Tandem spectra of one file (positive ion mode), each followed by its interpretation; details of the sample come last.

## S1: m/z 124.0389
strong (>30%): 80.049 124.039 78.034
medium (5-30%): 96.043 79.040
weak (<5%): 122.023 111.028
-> Likely nicotinic acid, O=C(O)c1cccnc1 (C6H5NO2, [M+H]+). Class: Pyridines and derivatives. Estimated probability 0.89. RT 0.3 min.
Fragment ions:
78.034 C5H4N+ (loss of CH2O2)
80.049 C5H6N+ (loss of CO2)
124.039 C6H6NO2+ (precursor)
Structure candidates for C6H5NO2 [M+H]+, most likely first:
nicotinic acid, O=C(O)c1cccnc1 (89%)
not listed (11%)

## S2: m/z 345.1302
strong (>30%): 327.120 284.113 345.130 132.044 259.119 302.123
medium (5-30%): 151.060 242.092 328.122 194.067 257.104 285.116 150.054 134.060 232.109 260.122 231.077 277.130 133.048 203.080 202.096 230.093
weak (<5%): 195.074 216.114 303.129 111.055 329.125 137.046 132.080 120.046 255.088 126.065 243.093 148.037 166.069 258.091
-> Losses from the precursor: HNCO to 302.123. No formula scored well. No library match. RT 1.0 min.

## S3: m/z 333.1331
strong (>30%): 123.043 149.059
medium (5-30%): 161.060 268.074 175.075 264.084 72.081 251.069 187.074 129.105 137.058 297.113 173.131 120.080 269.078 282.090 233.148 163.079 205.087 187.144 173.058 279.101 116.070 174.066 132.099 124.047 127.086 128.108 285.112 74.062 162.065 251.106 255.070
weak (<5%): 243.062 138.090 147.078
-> Small ions: 127.086 C6H11N2O+, 120.080 C8H10N+, 116.070 C5H10NO2+, 72.081 C4H10N+. No formula scored well. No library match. RT 2.7 min.

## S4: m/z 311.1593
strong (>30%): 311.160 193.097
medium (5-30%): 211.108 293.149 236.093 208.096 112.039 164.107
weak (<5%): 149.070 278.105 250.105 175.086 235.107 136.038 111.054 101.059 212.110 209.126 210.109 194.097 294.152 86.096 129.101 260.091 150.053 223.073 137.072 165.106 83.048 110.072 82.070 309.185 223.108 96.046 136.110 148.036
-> Candidate ion formulas, none certain: C15H23N2O5+, score 0.89. Top candidate: [M+H]+ of C15H22N2O5. Assuming C15H23N2O5+: peaks explained: 293.149 C15H21N2O4+, 235.107 C12H15N2O3+, 211.108 C10H15N2O3+, 208.096 C11H14NO3+, 194.097 C14H12N+, 193.097 C10H13N2O2+, 175.086 C10H11N2O+, 164.107 C10H14NO+, 149.070 C8H9N2O+, 136.038 C7H6NO2+, 129.101 C6H13N2O+, 112.039 C5H6NO2+, 101.059 C5H9O2+, 86.096 C5H12N+. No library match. RT 2.6 min.

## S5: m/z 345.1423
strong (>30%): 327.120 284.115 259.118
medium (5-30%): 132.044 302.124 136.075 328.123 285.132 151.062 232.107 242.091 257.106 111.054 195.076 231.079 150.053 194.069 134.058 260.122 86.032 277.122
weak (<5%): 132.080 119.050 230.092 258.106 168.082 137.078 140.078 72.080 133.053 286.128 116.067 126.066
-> Ion formula probably C18H21N2O5+. A better scan would help confirm this. RT 1.0 min.

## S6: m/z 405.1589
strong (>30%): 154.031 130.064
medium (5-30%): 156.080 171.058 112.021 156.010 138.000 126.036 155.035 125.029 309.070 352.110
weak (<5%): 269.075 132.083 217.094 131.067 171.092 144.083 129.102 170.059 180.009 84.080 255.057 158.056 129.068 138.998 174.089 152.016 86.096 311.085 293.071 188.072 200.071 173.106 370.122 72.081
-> Small ions: 156.080 C11H10N+, 130.064 C9H8N+. Commonly read as 130.064 (indole methylene), though other structures fit. No formula scored well. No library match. RT 2.4 min.

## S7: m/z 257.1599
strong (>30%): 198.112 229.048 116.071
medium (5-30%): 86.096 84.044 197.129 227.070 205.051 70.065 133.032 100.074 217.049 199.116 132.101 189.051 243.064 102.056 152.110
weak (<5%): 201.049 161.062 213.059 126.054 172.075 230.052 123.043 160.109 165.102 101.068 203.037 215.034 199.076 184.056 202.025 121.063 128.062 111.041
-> C11H21N4O3+; most likely C11H20N4O3 as [M+H]+. No structure assigned. Estimated probability 0.72. RT 0.7 min.
Fragment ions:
70.065 C4H8N+
84.044 C4H6NO+
86.096 C5H12N+
116.071 C5H10NO2+
123.043 C7H7O2+
126.054 C6H8NO2+
132.101 C6H14NO2+
198.112 C10H16NO3+ (loss of CH5N3)
Structure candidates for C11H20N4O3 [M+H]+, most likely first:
NC(N)=NCCCCC(=O)N1CCCC1C(=O)O (in silico) (17%)
not listed (83%)

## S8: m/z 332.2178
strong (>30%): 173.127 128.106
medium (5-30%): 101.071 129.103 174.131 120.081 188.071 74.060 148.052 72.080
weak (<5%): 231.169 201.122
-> C15H30N3O5+; most likely C15H29N3O5 as [M+H]+. No structure assigned. Estimated probability 0.97. RT 2.3 min.
Fragment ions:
72.080 C4H10N+
74.060 C3H8NO+
101.071 C4H9N2O+
120.081 C8H10N+
128.106 C7H14NO+
173.127 C8H17N2O2+
Structure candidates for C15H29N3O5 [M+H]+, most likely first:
Thr-Val-Ile, CCC(C)C(NC(=O)C(NC(=O)C(N)C(C)O)C(C)C)C(=O)O (19%)
Thr-Val-Leu, CC(C)CC(NC(=O)C(NC(=O)C(N)C(C)O)C(C)C)C(=O)O (17%)
not listed (64%)

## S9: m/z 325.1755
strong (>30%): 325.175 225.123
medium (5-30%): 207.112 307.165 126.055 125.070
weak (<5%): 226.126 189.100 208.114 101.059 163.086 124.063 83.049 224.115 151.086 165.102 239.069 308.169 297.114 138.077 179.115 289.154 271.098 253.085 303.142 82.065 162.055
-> Ion formula probably C16H25N2O5+. This spectrum alone may not be enough to confirm it. Estimated probability 0.64. RT 2.7 min.
Fragment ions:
83.049 C5H7O+
101.059 C5H9O2+
125.070 C6H9N2O+
126.055 C6H8NO2+
151.086 C8H11N2O+
163.086 C9H11N2O+
207.112 C11H15N2O2+
225.123 C11H17N2O3+
307.165 C16H23N2O4+ (loss of H2O)
325.175 C16H25N2O5+ (precursor)

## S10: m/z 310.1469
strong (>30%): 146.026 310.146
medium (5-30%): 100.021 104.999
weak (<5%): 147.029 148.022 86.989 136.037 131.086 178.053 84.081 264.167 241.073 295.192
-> Candidate ion formulas, none certain: C16H24NO3S+, score 0.63. Top candidate: [M+H]+ of C16H23NO3S. Assuming C16H24NO3S+: fragments: 146.026 C5H8NO2S+, 104.999 C3H5O2S+, 100.021 C4H6NS+. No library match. RT 2.3 min.

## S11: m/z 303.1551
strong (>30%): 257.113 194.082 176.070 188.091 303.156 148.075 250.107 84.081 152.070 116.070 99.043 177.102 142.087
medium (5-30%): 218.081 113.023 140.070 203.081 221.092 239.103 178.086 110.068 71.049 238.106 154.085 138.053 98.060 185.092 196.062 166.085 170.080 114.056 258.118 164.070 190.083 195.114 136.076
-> Tentatively Mycosporine glutaminol, COC1=C(NC(CO)CCC(N)=O)CC(O)(CO)CC1=O (C13H22N2O6, [M+H]+). Estimated probability 0.50. RT 0.3 min.
Fragment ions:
71.049 C4H7O+
84.081 C5H10N+
98.060 C5H8NO+
99.043 C5H7O2+
113.023 C5H5O3+
116.070 C5H10NO2+
136.076 C8H10NO+
140.070 C7H10NO2+
142.087 C7H12NO2+
148.075 C9H10NO+
152.070 C8H10NO2+
164.070 C9H10NO2+
166.085 C9H12NO2+
170.080 C8H12NO3+
176.070 C10H10NO2+
177.102 C10H13N2O+
178.086 C10H12NO2+
188.091 C8H14NO4+
203.081 C11H11N2O2+
218.081 C12H12NO3+ (loss of CH11NO3)
221.092 C11H13N2O3+ (loss of C2H10O3)
238.106 C12H16NO4+ (loss of CH7NO2)
250.107 C13H16NO4+ (loss of 2 H2O + NH3)
257.113 C11H17N2O5+ (loss of C2H6O)
303.156 C13H23N2O6+ (precursor)

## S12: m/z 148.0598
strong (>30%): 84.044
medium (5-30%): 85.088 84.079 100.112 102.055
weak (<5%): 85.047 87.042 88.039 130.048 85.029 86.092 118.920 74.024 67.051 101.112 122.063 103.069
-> C5H10NO4+; most likely C5H9NO4 as [M+H]+. No structure assigned. Class: Carboxylic acids and derivatives. A better scan would help confirm this. Estimated probability 0.86. RT 0.3 min.
Fragment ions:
84.044 C4H6NO+ (loss of CH2O2 + H2O)
102.055 C4H8NO2+ (loss of CH2O2)
Structure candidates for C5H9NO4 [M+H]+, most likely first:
glutamic acid, NC(CCC(=O)O)C(=O)O (20%)
3-hydroxypropionyl glycine, O=C(O)CNC(=O)CCO (in silico) (3%)
not listed (77%)

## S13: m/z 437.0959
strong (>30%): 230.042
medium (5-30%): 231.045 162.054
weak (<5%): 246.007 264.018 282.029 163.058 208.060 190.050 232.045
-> Ion formula probably C20H18N2NaO8+. Estimated probability 0.87. RT 1.6 min.
Fragment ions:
162.054 C9H8NO2+
230.042 C10H9NNaO4+

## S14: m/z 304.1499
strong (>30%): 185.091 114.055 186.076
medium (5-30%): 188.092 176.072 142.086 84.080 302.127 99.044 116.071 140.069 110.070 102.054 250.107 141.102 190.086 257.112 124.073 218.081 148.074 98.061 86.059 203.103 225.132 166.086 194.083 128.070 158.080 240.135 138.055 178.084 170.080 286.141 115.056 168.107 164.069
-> Tentatively Nicotianamine, NC(CCNC(CCN1CCC1C(=O)O)C(=O)O)C(=O)O (C12H21N3O6, [M+H]+). Class: Carboxylic acids and derivatives. Estimated probability 0.53. RT 0.3 min.
Fragment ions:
84.080 C5H10N+
86.059 C4H8NO+
99.044 C5H7O2+
102.054 C4H8NO2+
110.070 C5H8N3+
114.055 C5H8NO2+
116.071 C5H10NO2+
128.070 C6H10NO2+
138.055 C7H8NO2+
141.102 C7H13N2O+
142.086 C7H12NO2+
148.074 C9H10NO+
158.080 C7H12NO3+
164.069 C9H10NO2+
166.086 C9H12NO2+
170.080 C8H12NO3+
185.091 C8H13N2O3+
186.076 C8H12NO4+
188.092 C8H14NO4+
190.086 C11H12NO2+
257.112 C11H17N2O5+ (loss of CH5NO)
Structure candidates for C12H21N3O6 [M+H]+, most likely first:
Nicotianamine, NC(CCNC(CCN1CCC1C(=O)O)C(=O)O)C(=O)O (53%)
not listed (47%)

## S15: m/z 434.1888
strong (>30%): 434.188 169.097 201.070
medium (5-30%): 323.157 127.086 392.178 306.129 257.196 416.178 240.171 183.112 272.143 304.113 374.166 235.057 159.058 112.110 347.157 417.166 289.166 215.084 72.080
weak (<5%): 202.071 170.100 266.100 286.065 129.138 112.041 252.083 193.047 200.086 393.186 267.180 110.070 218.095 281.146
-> C17H32N5O4S2+; most likely C17H31N5O4S2 as [M+H]+. No structure assigned. Estimated probability 0.85. RT 0.4 min.
Fragment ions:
72.080 C4H10N+
110.070 C5H8N3+
127.086 C6H11N2O+
129.138 C7H17N2+
159.058 C6H11N2OS+
169.097 C8H13N2O2+
183.112 C9H15N2O2+
240.171 C12H22N3O2+
257.196 C12H25N4O2+
267.180 C13H23N4O2+
281.146 C10H25N4OS2+
289.166 C15H21N4O2+
304.113 C12H22N3O2S2+
306.129 C12H24N3O2S2+
374.166 C15H28N5O2S2+ (loss of C2H4O2)
392.178 C15H30N5O3S2+ (loss of C2H2O)
416.178 C17H30N5O3S2+ (loss of H2O)
434.188 C17H32N5O4S2+ (precursor)

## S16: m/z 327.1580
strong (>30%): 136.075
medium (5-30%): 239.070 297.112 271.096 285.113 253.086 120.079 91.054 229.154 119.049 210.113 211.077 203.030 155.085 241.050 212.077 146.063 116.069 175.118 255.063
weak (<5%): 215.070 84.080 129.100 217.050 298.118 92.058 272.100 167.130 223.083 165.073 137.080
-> Losses from the precursor: C4H8 to 271.096. Small ions: 155.085 C12H11+, 136.075 C8H10NO+, 91.054 C7H7+. Commonly read as 136.075 (tyrosine immonium), though other structures fit. Candidate ion formulas, none certain: C12H27N2O6S+, score 0.35. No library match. RT 2.6 min.

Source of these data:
Source: Mus musculus
MS platform: maXis
Sample metadata: sex: female; time: day 10; health: healthy; method: C18 reverse phase, positive ESI, Bruker maXis Impact; extract: 50% methanol; material: feces; treatment: Salmonella infection
Title: SEED - Mouse Fecal Samples
MassIVE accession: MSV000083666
